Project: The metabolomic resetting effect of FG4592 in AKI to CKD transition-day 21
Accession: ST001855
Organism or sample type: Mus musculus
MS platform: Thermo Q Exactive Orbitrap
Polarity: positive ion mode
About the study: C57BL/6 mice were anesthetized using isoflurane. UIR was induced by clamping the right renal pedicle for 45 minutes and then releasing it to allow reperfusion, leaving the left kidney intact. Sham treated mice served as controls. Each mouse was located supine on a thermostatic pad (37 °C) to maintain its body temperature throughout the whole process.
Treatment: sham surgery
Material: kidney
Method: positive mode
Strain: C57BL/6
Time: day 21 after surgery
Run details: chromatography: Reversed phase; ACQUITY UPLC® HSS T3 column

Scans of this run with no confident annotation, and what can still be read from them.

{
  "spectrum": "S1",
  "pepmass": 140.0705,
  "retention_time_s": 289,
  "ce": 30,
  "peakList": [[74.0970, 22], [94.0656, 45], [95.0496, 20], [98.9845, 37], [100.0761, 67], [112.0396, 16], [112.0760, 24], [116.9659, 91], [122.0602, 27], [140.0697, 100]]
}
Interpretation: The ion is C7H10NO2+. The spectrum may be mixed.
Peak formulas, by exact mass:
  94.0656 C6H8N+ (CH2O2 lost)
  95.0496 C6H7O+ (CH3NO lost)
  112.0396 C5H6NO2+ (C2H4 lost)
  112.0760 C6H10NO+ (CO lost)
  122.0602 C7H8NO+ (H2O lost)
  140.0697 C7H10NO2+ (precursor)

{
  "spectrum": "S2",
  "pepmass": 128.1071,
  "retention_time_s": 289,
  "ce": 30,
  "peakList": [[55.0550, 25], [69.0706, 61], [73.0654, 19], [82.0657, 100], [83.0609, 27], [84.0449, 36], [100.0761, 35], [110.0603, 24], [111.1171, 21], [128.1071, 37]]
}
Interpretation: Likely formula C7H13NO ([M+H]+, ion C7H14NO+). The spectrum may be mixed.
Peak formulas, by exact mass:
  55.0550 C4H7+ (C3H7NO lost)
  69.0706 C5H9+ (C2H5NO lost)
  73.0654 C4H9O+ (C3H5N lost)
  82.0657 C5H8N+ (C2H6O lost)
  84.0449 C4H6NO+ (C3H8 lost)
  100.0761 C5H10NO+ (C2H4 lost)
  128.1071 C7H14NO+ (precursor)

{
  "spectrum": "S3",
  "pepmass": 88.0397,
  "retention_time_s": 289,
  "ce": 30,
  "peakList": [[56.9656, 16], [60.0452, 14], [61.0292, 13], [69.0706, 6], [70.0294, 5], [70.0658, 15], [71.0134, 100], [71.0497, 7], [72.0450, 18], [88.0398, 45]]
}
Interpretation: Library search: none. No confident formula. Precursor loses NH3 to 71.0134, HCN to 61.0292, CO to 60.0452. Small ions: 72.0450 C3H6NO+, 71.0134 C3H3O2+, 70.0294 C3H4NO+.

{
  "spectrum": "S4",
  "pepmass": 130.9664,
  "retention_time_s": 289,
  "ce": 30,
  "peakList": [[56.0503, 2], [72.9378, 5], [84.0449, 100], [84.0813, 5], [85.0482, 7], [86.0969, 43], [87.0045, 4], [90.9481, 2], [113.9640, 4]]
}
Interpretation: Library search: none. No confident formula. The spectrum may be mixed.

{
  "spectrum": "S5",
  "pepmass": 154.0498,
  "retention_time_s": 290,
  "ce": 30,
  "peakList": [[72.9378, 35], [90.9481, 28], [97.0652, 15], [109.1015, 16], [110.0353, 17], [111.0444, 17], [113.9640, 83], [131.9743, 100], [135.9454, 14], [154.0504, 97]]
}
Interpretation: Likely formula C7H7NO3 ([M+H]+, ion C7H8NO3+). The spectrum may be mixed.

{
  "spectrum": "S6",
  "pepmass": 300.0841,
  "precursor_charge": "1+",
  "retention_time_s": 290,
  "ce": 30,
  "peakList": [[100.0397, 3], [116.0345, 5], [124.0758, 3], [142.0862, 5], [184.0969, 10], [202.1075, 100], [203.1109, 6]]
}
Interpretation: Tentatively Phosphopantothenic acid, CC(C)(COP(=O)(O)O)C(O)C(=O)NCCC(=O)O (C9H18NO8P, [M+H]+). Likely class: Carboxylic acids and derivatives.
Peak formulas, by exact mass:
  116.0345 C4H6NO3+
  142.0862 C7H12NO2+
  202.1075 C9H16NO4+ (H3PO4 lost)
Candidates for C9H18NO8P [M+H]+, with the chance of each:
  Phosphopantothenic acid, CC(C)(COP(=O)(O)O)C(O)C(=O)NCCC(=O)O 68%
  something else 32%

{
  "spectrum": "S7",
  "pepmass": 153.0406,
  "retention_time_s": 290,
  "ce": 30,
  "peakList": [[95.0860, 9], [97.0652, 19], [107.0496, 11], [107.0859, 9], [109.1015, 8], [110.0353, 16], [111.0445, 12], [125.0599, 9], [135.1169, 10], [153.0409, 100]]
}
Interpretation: Likely formula C5H4N4O2 ([M+H]+, ion C5H5N4O2+). The spectrum may be mixed.

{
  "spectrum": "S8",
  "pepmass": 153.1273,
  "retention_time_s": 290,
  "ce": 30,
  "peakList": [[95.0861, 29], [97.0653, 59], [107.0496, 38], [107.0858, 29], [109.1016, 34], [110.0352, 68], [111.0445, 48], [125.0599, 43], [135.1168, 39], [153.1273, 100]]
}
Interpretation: The ion is C10H17O+. The spectrum may be mixed.

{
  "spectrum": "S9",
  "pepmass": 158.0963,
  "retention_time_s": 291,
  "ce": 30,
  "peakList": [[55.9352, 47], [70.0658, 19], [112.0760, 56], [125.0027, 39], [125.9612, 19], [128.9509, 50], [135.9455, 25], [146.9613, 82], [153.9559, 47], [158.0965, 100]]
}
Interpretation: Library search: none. No confident formula. Small ions: 70.0658 C4H8N+. The spectrum may be mixed.

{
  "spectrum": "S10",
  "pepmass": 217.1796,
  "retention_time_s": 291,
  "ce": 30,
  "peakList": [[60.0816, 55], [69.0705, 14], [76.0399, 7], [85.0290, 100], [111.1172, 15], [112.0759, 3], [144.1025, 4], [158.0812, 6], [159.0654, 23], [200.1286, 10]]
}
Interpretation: Tentative composition C12H25O3+. The spectrum may be mixed.
Peak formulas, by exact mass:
  69.0705 C5H9+
  85.0290 C4H5O2+
  111.1172 C8H15+

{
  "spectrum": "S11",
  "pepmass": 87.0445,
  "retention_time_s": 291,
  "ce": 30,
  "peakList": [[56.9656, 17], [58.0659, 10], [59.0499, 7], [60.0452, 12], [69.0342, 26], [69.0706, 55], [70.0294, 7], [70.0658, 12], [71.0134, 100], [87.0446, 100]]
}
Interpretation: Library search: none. No confident formula. Precursor loses H2O to 69.0342. Small ions: 71.0134 C3H3O2+, 69.0342 C4H5O+.

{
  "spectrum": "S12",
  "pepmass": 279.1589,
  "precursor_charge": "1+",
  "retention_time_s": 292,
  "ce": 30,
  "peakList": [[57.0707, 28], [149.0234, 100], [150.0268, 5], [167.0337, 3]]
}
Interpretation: [M+H]+ of C16H22O4; a weak lead is Dibutyl phthalate, CCCCOC(=O)c1ccccc1C(=O)OCCCC or something close to it. Likely class: Benzene and substituted derivatives.
Peak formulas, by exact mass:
  57.0707 C4H9+
  149.0234 C8H5O3+
Candidates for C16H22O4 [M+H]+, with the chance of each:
  Dibutyl phthalate, CCCCOC(=O)c1ccccc1C(=O)OCCCC 55%
  Diisobutyl phthalate, CC(C)COC(=O)c1ccccc1C(=O)OCC(C)C 11%
  something else 34%

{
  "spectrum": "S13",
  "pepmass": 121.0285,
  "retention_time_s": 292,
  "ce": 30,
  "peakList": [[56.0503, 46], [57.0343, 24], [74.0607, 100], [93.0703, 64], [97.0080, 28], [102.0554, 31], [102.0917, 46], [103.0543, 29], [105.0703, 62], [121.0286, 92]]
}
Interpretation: Tentative composition C7H5O2+. The call may need more than this one scan. The spectrum may be mixed.

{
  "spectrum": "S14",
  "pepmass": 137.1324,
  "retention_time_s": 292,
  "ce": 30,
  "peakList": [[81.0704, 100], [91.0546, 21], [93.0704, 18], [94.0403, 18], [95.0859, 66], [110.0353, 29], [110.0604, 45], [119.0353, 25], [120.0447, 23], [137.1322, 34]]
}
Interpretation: The ion is C10H17+. The spectrum may be mixed.

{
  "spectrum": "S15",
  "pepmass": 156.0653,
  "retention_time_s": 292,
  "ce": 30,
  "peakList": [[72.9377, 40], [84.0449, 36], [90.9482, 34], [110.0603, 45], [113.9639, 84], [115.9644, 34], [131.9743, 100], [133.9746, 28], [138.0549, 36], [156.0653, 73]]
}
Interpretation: Tentative composition C7H10NO3+. This ion alone may not settle the call. The spectrum may be mixed.
